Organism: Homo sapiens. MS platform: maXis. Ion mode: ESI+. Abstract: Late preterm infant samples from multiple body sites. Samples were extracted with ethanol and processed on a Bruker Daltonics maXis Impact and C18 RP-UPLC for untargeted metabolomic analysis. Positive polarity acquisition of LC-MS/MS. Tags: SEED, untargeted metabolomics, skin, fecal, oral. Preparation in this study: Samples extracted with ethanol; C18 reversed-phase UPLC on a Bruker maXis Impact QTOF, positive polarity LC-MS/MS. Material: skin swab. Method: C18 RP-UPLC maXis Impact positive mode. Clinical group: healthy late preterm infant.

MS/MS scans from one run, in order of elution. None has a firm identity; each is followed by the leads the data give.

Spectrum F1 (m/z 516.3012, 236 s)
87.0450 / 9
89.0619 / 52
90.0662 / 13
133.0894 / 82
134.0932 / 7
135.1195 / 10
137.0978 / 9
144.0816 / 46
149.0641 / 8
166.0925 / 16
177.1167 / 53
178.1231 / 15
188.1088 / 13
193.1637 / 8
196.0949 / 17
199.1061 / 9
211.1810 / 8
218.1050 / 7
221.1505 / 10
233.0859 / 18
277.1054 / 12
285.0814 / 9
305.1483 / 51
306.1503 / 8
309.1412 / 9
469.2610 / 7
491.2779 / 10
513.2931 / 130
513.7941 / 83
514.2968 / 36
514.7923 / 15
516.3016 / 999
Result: The ion is C26H46NO7S+. A better scan would help confirm this.

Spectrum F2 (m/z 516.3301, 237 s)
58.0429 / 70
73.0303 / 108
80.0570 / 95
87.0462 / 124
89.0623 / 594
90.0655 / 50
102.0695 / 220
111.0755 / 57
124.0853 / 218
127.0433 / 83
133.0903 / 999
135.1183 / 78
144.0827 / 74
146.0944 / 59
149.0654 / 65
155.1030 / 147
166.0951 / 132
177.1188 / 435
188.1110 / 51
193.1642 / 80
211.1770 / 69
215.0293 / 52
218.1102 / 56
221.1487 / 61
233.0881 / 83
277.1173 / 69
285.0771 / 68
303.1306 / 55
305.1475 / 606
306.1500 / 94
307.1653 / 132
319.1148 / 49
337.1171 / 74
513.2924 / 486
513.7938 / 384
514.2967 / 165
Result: Fragments with one fitting formula: 135.1183 C10H15+, 73.0303 C3H5O2+. No confident formula. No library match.

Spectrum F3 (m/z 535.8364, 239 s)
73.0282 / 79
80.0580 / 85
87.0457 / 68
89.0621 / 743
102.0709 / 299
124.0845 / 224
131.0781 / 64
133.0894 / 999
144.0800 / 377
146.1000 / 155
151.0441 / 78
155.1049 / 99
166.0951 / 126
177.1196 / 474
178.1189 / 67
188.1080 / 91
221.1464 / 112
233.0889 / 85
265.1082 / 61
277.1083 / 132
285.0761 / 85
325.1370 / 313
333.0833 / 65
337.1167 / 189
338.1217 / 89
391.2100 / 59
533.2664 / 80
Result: Fragments with one fitting formula: 87.0457 C4H7O2+, 73.0282 C3H5O2+. No confident formula. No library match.
